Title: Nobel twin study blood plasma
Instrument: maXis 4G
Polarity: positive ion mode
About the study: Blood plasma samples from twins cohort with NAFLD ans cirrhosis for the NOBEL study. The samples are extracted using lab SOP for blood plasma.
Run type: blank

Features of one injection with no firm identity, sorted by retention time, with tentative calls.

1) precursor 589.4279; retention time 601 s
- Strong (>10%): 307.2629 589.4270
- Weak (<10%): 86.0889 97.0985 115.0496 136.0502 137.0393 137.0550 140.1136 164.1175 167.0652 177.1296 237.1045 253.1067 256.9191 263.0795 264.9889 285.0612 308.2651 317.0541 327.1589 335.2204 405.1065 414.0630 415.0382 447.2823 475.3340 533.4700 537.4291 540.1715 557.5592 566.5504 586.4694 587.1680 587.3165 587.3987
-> Ion formula probably C30H62NaO9+. Another ion of the same compound would help confirm this.

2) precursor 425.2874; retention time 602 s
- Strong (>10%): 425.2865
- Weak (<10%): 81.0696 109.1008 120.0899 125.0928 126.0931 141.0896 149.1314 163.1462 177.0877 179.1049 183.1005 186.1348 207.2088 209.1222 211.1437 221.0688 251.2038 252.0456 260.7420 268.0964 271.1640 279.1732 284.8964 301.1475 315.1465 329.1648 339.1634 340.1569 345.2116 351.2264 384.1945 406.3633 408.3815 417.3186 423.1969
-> [M+Na]+ of C22H42O6; a weak lead is Span 40, CCCCCCCCCCCCCCCC(=O)OCC(O)C1OCC(O)C1O or something close to it.

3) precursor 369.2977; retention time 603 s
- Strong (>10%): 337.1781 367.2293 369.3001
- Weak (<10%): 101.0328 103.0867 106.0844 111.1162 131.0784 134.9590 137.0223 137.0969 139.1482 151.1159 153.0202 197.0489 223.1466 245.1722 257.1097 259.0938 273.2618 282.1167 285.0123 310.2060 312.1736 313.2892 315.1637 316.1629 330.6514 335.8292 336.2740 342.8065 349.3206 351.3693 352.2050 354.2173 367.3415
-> Small ions: 139.1482 C10H19+, 137.0969 C9H13O+, 111.1162 C8H15+, 103.0867 C4H11N2O+.

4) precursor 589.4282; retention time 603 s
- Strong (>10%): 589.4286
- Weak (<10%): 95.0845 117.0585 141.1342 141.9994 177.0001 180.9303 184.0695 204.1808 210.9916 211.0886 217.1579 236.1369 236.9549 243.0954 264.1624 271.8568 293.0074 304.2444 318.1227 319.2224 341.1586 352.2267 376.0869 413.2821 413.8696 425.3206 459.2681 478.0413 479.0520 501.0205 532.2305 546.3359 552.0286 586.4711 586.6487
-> Unknown.

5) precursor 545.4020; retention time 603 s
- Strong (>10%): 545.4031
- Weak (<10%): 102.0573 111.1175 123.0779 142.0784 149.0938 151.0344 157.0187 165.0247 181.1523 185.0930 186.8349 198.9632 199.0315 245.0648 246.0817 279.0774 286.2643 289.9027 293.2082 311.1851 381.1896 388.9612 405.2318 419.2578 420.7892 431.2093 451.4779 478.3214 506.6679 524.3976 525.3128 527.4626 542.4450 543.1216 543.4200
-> Ion formula probably C28H58NaO8+. Another ion of the same compound would help confirm this.

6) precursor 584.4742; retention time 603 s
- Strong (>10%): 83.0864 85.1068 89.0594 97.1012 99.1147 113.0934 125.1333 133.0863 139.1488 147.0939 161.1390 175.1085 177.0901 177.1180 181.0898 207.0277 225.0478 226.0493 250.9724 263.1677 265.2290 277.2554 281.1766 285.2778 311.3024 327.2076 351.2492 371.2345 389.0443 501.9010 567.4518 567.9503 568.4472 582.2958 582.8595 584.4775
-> Small ions: 161.1390 C6H17N4O+, 139.1488 C10H19+, 133.0863 C6H13O3+, 125.1333 C9H17+, 97.1012 C7H13+, 89.0594 C4H9O2+, 83.0864 C6H11+. Possible markers: 133.0863 (polyethylene glycol unit), 89.0594 (polyethylene glycol unit).

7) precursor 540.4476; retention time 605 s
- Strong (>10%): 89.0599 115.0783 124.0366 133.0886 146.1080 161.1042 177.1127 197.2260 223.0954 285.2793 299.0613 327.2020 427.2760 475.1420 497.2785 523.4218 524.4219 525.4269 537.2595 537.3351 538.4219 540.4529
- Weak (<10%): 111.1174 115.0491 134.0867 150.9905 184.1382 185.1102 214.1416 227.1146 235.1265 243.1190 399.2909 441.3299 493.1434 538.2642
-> Precursor loses NH3 to 523.4218. Small ions: 111.1174 C8H15+, 89.0599 C4H9O2+. Possible markers: 89.0599 (polyethylene glycol unit).

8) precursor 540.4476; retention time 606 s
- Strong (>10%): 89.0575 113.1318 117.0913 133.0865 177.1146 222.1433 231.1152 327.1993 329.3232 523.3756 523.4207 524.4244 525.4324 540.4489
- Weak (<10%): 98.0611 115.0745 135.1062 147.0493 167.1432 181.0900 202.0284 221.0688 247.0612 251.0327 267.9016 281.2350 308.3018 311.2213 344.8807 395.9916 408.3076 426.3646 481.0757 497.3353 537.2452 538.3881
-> Ion formula probably C28H62NO8+.
Peak assignments: m/z 540.4489 C28H62NO8+ (precursor); m/z 523.4207 C28H59O8+ (loss of NH3); m/z 167.1432 C11H19O+; m/z 117.0913 C6H13O2+; m/z 115.0745 C6H11O2+; m/z 113.1318 C8H17+

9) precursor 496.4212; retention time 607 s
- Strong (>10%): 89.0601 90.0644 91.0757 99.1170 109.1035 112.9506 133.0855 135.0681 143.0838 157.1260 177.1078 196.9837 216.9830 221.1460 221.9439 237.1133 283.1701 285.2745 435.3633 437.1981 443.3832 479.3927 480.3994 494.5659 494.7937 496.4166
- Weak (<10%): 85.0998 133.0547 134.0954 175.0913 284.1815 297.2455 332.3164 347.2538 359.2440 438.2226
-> Likely formula C26H54O7 ([M+NH4]+, ion C26H58NO7+).

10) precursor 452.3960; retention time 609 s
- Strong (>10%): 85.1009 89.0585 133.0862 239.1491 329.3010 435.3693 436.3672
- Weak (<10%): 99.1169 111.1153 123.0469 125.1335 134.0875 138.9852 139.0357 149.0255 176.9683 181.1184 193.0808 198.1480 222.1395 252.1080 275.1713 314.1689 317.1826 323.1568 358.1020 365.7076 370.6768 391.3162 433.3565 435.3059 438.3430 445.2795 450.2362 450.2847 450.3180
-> Precursor loses NH3 to 435.3693. Small ions: 133.0862 C6H13O3+, 99.1169 C7H15+, 85.1009 C6H13+. Possible markers: 133.0862 (polyethylene glycol unit).

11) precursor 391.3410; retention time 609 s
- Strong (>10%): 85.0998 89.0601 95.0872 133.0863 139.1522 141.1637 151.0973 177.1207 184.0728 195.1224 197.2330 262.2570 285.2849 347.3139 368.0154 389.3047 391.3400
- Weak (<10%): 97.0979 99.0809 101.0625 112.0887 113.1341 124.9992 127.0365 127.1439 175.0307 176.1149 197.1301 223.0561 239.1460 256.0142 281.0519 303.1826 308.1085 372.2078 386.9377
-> Small ions: 141.1637 C10H21+, 133.0863 C6H13O3+, 99.0809 C6H11O+, 89.0601 C4H9O2+. Possible markers: 133.0863 (polyethylene glycol unit), 89.0601 (polyethylene glycol unit).

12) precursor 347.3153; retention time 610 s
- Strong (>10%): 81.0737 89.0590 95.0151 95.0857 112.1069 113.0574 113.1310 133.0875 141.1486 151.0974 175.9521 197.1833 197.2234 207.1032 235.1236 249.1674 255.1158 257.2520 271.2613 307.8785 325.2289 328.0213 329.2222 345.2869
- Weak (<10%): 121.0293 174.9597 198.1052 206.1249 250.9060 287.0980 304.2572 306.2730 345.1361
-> Likely formula C20H42O4 ([M+H]+, ion C20H43O4+).

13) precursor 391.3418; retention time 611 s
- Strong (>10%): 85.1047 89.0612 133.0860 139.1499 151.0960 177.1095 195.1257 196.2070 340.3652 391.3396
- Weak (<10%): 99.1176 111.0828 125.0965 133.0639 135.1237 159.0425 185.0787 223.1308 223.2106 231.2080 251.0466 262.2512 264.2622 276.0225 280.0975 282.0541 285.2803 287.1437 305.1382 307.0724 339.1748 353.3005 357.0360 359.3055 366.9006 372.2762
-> Ion formula probably C22H47O5+. Another ion of the same compound would help confirm this.

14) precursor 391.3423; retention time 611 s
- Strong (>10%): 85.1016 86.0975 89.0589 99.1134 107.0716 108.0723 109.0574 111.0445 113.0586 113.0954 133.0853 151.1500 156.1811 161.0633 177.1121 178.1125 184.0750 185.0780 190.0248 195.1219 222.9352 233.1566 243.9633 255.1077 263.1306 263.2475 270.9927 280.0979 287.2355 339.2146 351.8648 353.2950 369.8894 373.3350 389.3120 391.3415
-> Small ions: 111.0445 C6H7O2+, 89.0589 C4H9O2+, 85.1016 C6H13+. Possible markers: 89.0589 (polyethylene glycol unit).

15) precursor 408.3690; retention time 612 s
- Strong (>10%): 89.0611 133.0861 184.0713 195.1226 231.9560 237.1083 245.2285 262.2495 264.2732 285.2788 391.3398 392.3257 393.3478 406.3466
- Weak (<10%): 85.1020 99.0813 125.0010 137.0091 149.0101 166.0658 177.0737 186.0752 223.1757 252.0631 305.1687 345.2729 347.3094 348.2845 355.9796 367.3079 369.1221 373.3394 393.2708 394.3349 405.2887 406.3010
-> Small ions: 133.0861 C6H13O3+, 99.0813 C6H11O+, 85.1020 C6H13+. Possible markers: 133.0861 (polyethylene glycol unit).

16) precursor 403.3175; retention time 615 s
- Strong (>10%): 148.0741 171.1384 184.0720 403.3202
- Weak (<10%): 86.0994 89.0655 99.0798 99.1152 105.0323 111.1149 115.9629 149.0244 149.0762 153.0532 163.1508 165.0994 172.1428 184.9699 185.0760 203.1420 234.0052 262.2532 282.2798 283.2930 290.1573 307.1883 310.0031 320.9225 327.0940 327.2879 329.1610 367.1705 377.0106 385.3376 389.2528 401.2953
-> Small ions: 171.1384 C10H19O2+. Candidate ion formulas, none certain: C21H43N2O5+ (48% of fragment height).
